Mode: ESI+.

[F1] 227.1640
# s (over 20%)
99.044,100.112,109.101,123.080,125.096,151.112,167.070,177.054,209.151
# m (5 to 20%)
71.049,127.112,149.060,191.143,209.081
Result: Likely formula C13H22O3 ([M+H]+, ion C13H23O3+). Eluted at 4.6 min.
Peaks: 71.049 C4H7O+ (C9H16O2 lost); 99.044 C5H7O2+ (C8H16O lost); 109.101 C8H13+ (C5H10O3 lost); 123.080 C8H11O+ (C5H12O2 lost); 125.096 C8H13O+ (C5H10O2 lost); 127.112 C8H15O+ (C5H8O2 lost); 151.112 C10H15O+ (C3H8O2 lost); 191.143 C13H19O+ (2 H2O lost)

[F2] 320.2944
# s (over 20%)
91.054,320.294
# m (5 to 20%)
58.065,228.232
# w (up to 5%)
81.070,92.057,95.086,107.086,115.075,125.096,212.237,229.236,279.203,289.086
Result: Likely formula C21H38NO ([M]+, ion C21H38NO+). Likely class: Benzene and substituted derivatives. Eluted at 4.6 min.
Peaks: 58.065 C3H8N+; 91.054 C7H7+; 228.232 C14H30NO+ (C7H8 lost); 320.294 C21H38NO+ (precursor)
Chance of each structure for C21H38NO [M]+: benzyl-(12-hydroxydodecyl)-dimethylazanium, C[N+](C)(CCCCCCCCCCCCO)Cc1ccccc1: 30%; benzyl-(2-hydroxydodecyl)-dimethylazanium, CCCCCCCCCCC(O)C[N+](C)(C)Cc1ccccc1: 12%; benzyl-(11-hydroxydodecyl)-dimethylazanium, CC(O)CCCCCCCCCC[N+](C)(C)Cc1ccccc1: 10%; something else: 48%

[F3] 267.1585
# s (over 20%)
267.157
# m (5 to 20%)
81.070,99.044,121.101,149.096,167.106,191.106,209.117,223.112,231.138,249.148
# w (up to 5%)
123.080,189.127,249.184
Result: Losses from the precursor: H2O to 249.148, 2 H2O to 231.138, C6H10O4 to 121.101. By mass alone: 149.096 C10H13O+, 123.080 C8H11O+, 121.101 C9H13+, 99.044 C5H7O2+, 81.070 C6H9+. Eluted at 4.7 min.

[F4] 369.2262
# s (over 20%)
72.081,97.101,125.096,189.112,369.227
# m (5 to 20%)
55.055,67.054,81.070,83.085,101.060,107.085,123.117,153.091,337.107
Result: Ion formula probably C20H33O6+. This ion alone may not settle the call. Eluted at 4.7 min.
Peaks: 55.055 C4H7+; 67.054 C5H7+; 81.070 C6H9+; 83.085 C6H11+; 97.101 C7H13+; 101.060 C5H9O2+; 107.085 C8H11+; 123.117 C9H15+; 125.096 C8H13O+; 153.091 C9H13O2+; 189.112 C9H17O4+ (C11H16O2 lost); 369.227 C20H33O6+ (precursor)

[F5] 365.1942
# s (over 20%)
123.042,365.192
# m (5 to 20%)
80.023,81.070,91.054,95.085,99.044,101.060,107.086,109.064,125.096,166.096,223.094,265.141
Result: Ion formula probably C18H30NaO6+. A better scan would help confirm this. Eluted at 4.7 min.
Peaks: 81.070 C6H9+; 91.054 C7H7+; 95.085 C7H11+; 99.044 C5H7O2+; 101.060 C5H9O2+; 107.086 C8H11+; 123.042 C5H8NaO2+; 125.096 C8H13O+; 223.094 C10H16NaO4+ (C8H14O2 lost); 265.141 C13H22NaO4+ (C5H8O2 lost); 365.192 C18H30NaO6+ (precursor)

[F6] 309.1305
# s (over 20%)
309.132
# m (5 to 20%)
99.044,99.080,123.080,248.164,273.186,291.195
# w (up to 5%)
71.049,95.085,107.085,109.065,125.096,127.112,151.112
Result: [M+Na]+ of C14H22O6; best candidate, uncertain: C=C(C)C(=O)OCCOCCOCCOC(=O)C(=C)C. This ion alone may not settle the call. Eluted at 4.7 min.
Peaks: 71.049 C4H7O+; 95.085 C7H11+; 99.044 C5H7O2+; 99.080 C6H11O+; 107.085 C8H11+; 109.065 C7H9O+; 123.080 C8H11O+ (C6H11NaO5 lost); 125.096 C8H13O+ (C6H9NaO5 lost); 127.112 C8H15O+ (C6H7NaO5 lost); 151.112 C10H15O+ (C4H7NaO5 lost); 309.132 C14H22NaO6+ (precursor)

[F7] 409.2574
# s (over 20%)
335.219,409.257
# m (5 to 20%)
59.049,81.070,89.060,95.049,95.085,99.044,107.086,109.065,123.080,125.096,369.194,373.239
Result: By mass alone: 125.096 C8H13O+, 123.080 C8H11O+, 109.065 C7H9O+, 107.086 C8H11+, 99.044 C5H7O2+, 95.085 C7H11+, 95.049 C6H7O+, 89.060 C4H9O2+, 81.070 C6H9+, 59.049 C3H7O+. Eluted at 4.7 min.

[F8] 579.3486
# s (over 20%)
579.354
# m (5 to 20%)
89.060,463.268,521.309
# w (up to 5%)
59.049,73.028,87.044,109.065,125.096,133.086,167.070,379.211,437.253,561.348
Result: By mass alone: 167.070 C9H11O3+, 133.086 C6H13O3+, 125.096 C8H13O+, 109.065 C7H9O+, 89.060 C4H9O2+, 87.044 C4H7O2+, 73.028 C3H5O2+, 59.049 C3H7O+. Eluted at 4.7 min.

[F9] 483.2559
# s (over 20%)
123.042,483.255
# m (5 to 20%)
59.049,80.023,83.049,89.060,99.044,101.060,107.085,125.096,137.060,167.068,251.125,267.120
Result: Ion formula probably C23H40NaO9+. Eluted at 4.7 min.
Peaks: 59.049 C3H7O+; 83.049 C5H7O+; 89.060 C4H9O2+; 99.044 C5H7O2+; 101.060 C5H9O2+; 107.085 C8H11+; 123.042 C5H8NaO2+; 125.096 C8H13O+; 137.060 C8H9O2+; 167.068 C7H12NaO3+; 251.125 C12H20NaO4+; 267.120 C12H20NaO5+; 483.255 C23H40NaO9+ (precursor)

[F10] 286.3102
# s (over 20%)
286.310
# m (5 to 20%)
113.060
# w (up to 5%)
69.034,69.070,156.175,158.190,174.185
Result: Likely formula C18H40NO ([M]+, ion C18H40NO+). Eluted at 4.7 min.

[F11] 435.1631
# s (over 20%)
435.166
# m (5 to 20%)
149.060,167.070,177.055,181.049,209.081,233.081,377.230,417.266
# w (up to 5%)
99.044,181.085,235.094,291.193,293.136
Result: By mass alone: 167.070 C9H11O3+, 99.044 C5H7O2+. Eluted at 4.7 min.

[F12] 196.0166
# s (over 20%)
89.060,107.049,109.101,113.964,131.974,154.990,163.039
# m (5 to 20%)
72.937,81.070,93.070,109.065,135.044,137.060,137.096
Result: Likely iron adduct ion: FeC6H10N3O+. Eluted at 4.7 min.

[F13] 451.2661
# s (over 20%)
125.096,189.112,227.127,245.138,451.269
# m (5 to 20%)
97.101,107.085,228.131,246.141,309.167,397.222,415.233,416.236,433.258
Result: Ion formula probably C23H40NaO7+. The call may need more than this one scan. Eluted at 4.7 min.
Peaks: 97.101 C7H13+; 107.085 C8H11+; 125.096 C8H13O+; 189.112 C9H17O4+; 227.127 C12H19O4+; 245.138 C12H21O5+; 309.167 C15H26NaO5+ (C8H14O2 lost); 451.269 C23H40NaO7+ (precursor)

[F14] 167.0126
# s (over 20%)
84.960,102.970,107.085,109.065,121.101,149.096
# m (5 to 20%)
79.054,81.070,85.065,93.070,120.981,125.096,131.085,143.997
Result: Reads as inorganic or metal-containing ion. A better scan would help confirm this. Eluted at 4.7 min.

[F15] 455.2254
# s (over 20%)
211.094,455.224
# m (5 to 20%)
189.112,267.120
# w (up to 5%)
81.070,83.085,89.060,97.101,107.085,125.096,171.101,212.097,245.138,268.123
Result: Ion formula probably C21H36NaO9+. Eluted at 4.8 min.
Peaks: 83.085 C6H11+; 97.101 C7H13+; 125.096 C8H13O+; 171.101 C9H15O3+; 189.112 C9H17O4+; 211.094 C9H16NaO4+; 245.138 C12H21O5+; 267.120 C12H20NaO5+ (C9H16O4 lost); 455.224 C21H36NaO9+ (precursor)

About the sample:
Source given for the study: built environment
MS platform: Q Exactive
Preparation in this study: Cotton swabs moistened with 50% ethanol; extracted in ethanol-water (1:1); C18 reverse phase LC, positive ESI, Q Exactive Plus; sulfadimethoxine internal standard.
Setting: research building
Method: C18 positive ESI Q Exactive Plus
Extract: 50% ethanol
Material: cloth surface swab
Surface location: floor_office
Study: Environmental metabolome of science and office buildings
Keywords: built environment
